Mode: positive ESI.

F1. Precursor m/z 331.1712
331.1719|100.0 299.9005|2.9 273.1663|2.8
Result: Ion formula C14H28NaO7+; adduct and structure open. This ion alone may not settle the call. RT = 329 s

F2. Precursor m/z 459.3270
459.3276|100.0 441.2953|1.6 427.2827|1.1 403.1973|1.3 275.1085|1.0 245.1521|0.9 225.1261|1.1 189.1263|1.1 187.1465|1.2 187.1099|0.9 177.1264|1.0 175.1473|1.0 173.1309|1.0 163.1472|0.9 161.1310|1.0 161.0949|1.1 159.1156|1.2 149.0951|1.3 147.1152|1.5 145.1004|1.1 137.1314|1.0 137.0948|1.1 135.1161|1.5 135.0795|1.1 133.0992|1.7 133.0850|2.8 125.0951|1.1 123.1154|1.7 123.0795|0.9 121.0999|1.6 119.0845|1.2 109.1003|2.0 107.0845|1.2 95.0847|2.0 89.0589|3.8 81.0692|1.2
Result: Likely formula C23H48O7 ([M+Na]+, ion C23H48NaO7+). This ion alone may not settle the call. RT = 585 s.
Peak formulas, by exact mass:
81.0692 C6H9+
89.0589 C4H9O2+
95.0847 C7H11+
107.0845 C8H11+
109.1003 C8H13+
119.0845 C9H11+
121.0999 C9H13+
123.0795 C8H11O+
123.1154 C9H15+
125.0951 C8H13O+
133.0850 C6H13O3+
135.0795 C9H11O+
135.1161 C10H15+
137.0948 C9H13O+
137.1314 C10H17+
145.1004 C11H13+
147.1152 C11H15+
149.0951 C10H13O+
159.1156 C12H15+
161.0949 C11H13O+
161.1310 C12H17+
163.1472 C12H19+
173.1309 C13H17+
175.1473 C13H19+
177.1264 C12H17O+
187.1099 C13H15O+
187.1465 C14H19+
189.1263 C13H17O+
275.1085 C10H20NaO7+
459.3276 precursor

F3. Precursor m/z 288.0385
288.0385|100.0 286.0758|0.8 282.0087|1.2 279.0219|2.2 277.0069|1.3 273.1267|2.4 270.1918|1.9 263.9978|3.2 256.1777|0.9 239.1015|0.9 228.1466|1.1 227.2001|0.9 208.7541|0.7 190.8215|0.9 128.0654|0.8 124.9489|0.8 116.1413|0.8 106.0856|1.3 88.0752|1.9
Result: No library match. No confident formula. Small ions: 106.0856 C4H12NO2+, 88.0752 C4H10NO+. RT = 601 s

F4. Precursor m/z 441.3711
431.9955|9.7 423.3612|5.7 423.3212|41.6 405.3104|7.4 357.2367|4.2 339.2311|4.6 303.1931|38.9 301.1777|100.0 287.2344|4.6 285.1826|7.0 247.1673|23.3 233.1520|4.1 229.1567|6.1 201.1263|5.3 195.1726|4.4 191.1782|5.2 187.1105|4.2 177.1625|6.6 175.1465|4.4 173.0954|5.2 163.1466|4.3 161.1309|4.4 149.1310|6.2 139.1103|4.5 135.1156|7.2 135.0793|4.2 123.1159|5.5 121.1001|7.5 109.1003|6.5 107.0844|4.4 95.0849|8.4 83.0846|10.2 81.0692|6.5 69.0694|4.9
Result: Ion formula probably C30H49O2+. The call may need more than this one scan. RT = 609 s

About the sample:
Source given for the study: environmental samples
Mass spectrometer: LTQ Orbitrap Elite
Run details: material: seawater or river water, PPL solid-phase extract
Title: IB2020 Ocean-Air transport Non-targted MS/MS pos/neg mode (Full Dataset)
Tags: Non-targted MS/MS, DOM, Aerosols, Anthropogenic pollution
